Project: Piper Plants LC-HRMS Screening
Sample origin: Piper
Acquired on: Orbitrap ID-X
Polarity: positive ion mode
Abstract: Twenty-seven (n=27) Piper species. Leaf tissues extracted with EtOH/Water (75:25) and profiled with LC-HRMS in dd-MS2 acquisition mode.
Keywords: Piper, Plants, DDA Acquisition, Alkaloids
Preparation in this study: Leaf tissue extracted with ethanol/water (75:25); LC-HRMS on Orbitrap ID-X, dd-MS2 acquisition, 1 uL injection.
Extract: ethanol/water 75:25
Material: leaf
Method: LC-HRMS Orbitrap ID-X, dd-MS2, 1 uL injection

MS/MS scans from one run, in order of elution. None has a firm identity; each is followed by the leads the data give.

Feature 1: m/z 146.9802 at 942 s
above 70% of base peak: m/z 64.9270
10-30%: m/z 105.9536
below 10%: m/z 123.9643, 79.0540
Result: Likely inorganic or metal-containing ion. This scan alone may not settle the call.

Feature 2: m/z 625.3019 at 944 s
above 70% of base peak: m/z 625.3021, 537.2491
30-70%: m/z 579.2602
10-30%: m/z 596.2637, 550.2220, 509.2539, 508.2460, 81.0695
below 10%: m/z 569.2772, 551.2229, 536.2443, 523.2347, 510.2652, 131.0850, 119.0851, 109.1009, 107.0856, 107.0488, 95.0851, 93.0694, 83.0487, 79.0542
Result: Precursor loses C2H6O to 579.2602. By mass alone: 131.0850 C10H11+, 119.0851 C9H11+, 109.1009 C8H13+, 107.0856 C8H11+, 107.0488 C7H7O+, 95.0851 C7H11+, 93.0694 C7H9+, 83.0487 C5H7O+, 81.0695 C6H9+, 79.0542 C6H7+. Candidate ion formulas, none certain: C32H49O10S+, score 0.09. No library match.

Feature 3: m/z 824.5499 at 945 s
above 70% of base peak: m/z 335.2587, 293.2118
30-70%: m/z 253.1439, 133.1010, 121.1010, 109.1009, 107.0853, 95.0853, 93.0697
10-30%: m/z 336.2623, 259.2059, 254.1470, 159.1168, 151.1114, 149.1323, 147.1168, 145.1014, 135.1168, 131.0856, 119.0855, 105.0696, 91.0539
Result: By mass alone: 159.1168 C12H15+, 151.1114 C10H15O+, 149.1323 C11H17+, 147.1168 C11H15+, 145.1014 C11H13+, 135.1168 C10H15+, 133.1010 C10H13+, 131.0856 C10H11+, 121.1010 C9H13+, 119.0855 C9H11+, 109.1009 C8H13+, 107.0853 C8H11+, 105.0696 C8H9+, 95.0853 C7H11+, 93.0697 C7H9+, 91.0539 C7H7+. Possible markers: 91.0539 (benzyl or tropylium). Formula: undetermined. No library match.

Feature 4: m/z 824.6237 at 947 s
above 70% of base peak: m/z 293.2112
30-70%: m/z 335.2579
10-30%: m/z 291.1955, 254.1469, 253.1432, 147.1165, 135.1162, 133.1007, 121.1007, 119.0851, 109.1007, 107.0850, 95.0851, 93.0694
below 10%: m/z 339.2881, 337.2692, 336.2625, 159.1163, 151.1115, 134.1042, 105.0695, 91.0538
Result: By mass alone: 159.1163 C12H15+, 151.1115 C10H15O+, 147.1165 C11H15+, 135.1162 C10H15+, 133.1007 C10H13+, 121.1007 C9H13+, 119.0851 C9H11+, 109.1007 C8H13+, 107.0850 C8H11+, 105.0695 C8H9+, 95.0851 C7H11+, 93.0694 C7H9+, 91.0538 C7H7+. Formula: undetermined. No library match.

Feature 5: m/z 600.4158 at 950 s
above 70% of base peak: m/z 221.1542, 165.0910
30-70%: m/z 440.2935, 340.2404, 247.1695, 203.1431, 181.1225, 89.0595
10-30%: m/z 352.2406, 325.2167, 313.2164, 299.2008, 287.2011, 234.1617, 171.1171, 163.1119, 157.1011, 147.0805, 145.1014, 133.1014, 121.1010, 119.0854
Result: By mass alone: 171.1171 C13H15+, 165.0910 C10H13O2+, 163.1119 C11H15O+, 157.1011 C12H13+, 145.1014 C11H13+, 133.1014 C10H13+, 121.1010 C9H13+, 119.0854 C9H11+, 89.0595 C4H9O2+. Possible markers: 89.0595 (polyethylene glycol unit). Formula: undetermined. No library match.

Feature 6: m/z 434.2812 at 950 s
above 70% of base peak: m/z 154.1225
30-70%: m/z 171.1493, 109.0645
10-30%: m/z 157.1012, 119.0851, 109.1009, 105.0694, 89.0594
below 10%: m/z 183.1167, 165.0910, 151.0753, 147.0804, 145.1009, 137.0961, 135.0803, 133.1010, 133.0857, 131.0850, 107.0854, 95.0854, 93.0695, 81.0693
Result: By mass alone: 171.1493 C9H19N2O+, 165.0910 C10H13O2+, 157.1012 C12H13+, 154.1225 C9H16NO+, 151.0753 C9H11O2+, 145.1009 C11H13+, 137.0961 C9H13O+, 135.0803 C9H11O+, 133.1010 C10H13+, 133.0857 C6H13O3+, 131.0850 C10H11+, 119.0851 C9H11+, 109.1009 C8H13+, 109.0645 C7H9O+, 107.0854 C8H11+, 105.0694 C8H9+, 95.0854 C7H11+, 93.0695 C7H9+, 89.0594 C4H9O2+, 81.0693 C6H9+. Possible markers: 89.0594 (polyethylene glycol unit). Candidate ion formulas, none certain: C27H36N3O2+, score 0.22. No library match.

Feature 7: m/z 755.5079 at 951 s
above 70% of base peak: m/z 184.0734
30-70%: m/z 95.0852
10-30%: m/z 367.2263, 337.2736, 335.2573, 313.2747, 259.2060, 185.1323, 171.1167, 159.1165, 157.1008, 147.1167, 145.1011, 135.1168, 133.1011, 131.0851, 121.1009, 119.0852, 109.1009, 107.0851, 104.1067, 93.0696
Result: By mass alone: 171.1167 C13H15+, 159.1165 C12H15+, 157.1008 C12H13+, 147.1167 C11H15+, 145.1011 C11H13+, 135.1168 C10H15+, 133.1011 C10H13+, 131.0851 C10H11+, 121.1009 C9H13+, 119.0852 C9H11+, 109.1009 C8H13+, 107.0851 C8H11+, 104.1067 C5H14NO+, 95.0852 C7H11+, 93.0696 C7H9+. Possible markers: 104.1067 (choline). Formula: undetermined. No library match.

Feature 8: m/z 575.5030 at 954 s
above 70% of base peak: m/z 95.0853 [C7H11+], 81.0696 [C6H9+]
30-70%: m/z 109.1010 [C8H13+]
10-30%: m/z 263.2372 [C18H31O+], 123.1166 [C9H15+], 121.1010 [C9H13+], 107.0853 [C8H11+], 97.1009 [C7H13+], 93.0697 [C7H9+], 85.1009 [C6H13+], 83.0852 [C6H11+], 79.0540 [C6H7+]
below 10%: m/z 313.2733 [C19H37O3+], 175.1483 [C13H19+], 163.1480 [C12H19+], 149.1328 [C11H17+], 147.1167 [C11H15+], 137.1322 [C10H17+], 133.1013 [C10H13+], 119.0856 [C9H11+], 105.0696 [C8H9+], 91.0538 [C7H7+]
Result: Tentative composition C37H67O4+. This spectrum alone may not be enough to confirm it.

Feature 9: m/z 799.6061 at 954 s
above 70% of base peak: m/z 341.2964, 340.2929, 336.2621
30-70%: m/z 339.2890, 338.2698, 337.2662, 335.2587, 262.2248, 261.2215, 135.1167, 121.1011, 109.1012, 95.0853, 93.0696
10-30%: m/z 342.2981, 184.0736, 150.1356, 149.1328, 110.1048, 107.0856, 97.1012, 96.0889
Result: By mass alone: 149.1328 C11H17+, 135.1167 C10H15+, 121.1011 C9H13+, 109.1012 C8H13+, 107.0856 C8H11+, 97.1012 C7H13+, 95.0853 C7H11+, 93.0696 C7H9+. Formula: undetermined. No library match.

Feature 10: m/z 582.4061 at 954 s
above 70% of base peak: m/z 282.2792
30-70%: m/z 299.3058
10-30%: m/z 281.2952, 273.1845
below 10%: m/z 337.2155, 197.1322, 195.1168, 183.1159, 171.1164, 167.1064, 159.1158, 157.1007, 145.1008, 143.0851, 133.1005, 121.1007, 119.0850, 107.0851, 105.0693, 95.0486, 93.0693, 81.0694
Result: By mass alone: 157.1007 C12H13+, 145.1008 C11H13+, 121.1007 C9H13+, 119.0850 C9H11+, 107.0851 C8H11+. Formula: undetermined. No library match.

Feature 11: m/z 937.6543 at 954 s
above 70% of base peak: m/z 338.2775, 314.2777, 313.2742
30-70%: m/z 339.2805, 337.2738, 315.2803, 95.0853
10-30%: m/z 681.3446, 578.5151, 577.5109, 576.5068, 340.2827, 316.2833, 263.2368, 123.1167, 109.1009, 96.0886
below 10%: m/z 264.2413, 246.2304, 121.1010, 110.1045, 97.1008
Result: By mass alone: 123.1167 C9H15+, 121.1010 C9H13+, 109.1009 C8H13+, 97.1008 C7H13+, 95.0853 C7H11+. Formula: undetermined. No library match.

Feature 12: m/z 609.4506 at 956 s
above 70% of base peak: m/z 219.1745 [C15H23O+], 133.1010 [C10H13+], 105.0697 [C8H9+], 93.0697 [C7H9+], 81.0697 [C6H9+]
30-70%: m/z 275.2005 [C18H27O2+], 179.1431 [C12H19O+], 147.1168 [C11H15+], 145.1011 [C11H13+], 131.0854 [C10H11+], 121.1010 [C9H13+], 119.0854 [C9H11+], 109.1010 [C8H13+], 107.0854 [C8H11+], 95.0853 [C7H11+], 91.0541 [C7H7+], 79.0540 [C6H7+]
10-30%: m/z 308.2950, 282.2793, 159.1167 [C12H15+], 135.1167 [C10H15+], 117.0697 [C9H9+]
Result: Tentative composition C39H61O5+.

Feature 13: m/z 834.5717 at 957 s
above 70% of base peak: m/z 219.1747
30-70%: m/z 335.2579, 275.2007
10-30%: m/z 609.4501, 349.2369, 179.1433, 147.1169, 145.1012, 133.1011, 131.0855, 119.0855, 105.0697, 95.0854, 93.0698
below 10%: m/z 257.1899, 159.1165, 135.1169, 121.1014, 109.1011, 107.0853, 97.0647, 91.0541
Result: By mass alone: 159.1165 C12H15+, 147.1169 C11H15+, 145.1012 C11H13+, 135.1169 C10H15+, 133.1011 C10H13+, 131.0855 C10H11+, 121.1014 C9H13+, 119.0855 C9H11+, 109.1011 C8H13+, 107.0853 C8H11+, 105.0697 C8H9+, 97.0647 C6H9O+, 95.0854 C7H11+, 93.0698 C7H9+, 91.0541 C7H7+. Formula: undetermined. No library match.

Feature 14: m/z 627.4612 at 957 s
above 70% of base peak: m/z 219.1747 [C15H23O+]
30-70%: m/z 133.1010 [C10H13+], 119.0853 [C9H11+], 105.0696 [C8H9+], 95.0853 [C7H11+], 93.0696 [C7H9+], 81.0695 [C6H9+]
10-30%: m/z 335.2584 [C21H35O3+], 275.2010 [C18H27O2+], 179.1430 [C12H19O+], 159.1166 [C12H15+], 147.1167 [C11H15+], 145.1011 [C11H13+], 135.1168 [C10H15+], 131.0853 [C10H11+], 121.1009 [C9H13+], 109.1009 [C8H13+], 107.0852 [C8H11+], 97.0645 [C6H9O+], 91.0539 [C7H7+], 79.0539 [C6H7+]
below 10%: m/z 117.0697 [C9H9+]
Result: Tentative composition C39H63O6+.

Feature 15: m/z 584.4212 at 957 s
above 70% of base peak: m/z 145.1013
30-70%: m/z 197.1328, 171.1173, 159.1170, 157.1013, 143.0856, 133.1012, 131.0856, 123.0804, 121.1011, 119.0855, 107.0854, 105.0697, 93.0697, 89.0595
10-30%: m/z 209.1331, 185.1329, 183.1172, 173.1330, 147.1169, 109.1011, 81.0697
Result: By mass alone: 159.1170 C12H15+, 157.1013 C12H13+, 147.1169 C11H15+, 145.1013 C11H13+, 143.0856 C11H11+, 133.1012 C10H13+, 131.0856 C10H11+, 123.0804 C8H11O+, 121.1011 C9H13+, 119.0855 C9H11+, 109.1011 C8H13+, 107.0854 C8H11+, 105.0697 C8H9+, 93.0697 C7H9+, 89.0595 C4H9O2+, 81.0697 C6H9+. Possible markers: 89.0595 (polyethylene glycol unit). Candidate ion formulas, none certain: C29H64NO6P2+, score 0.10. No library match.
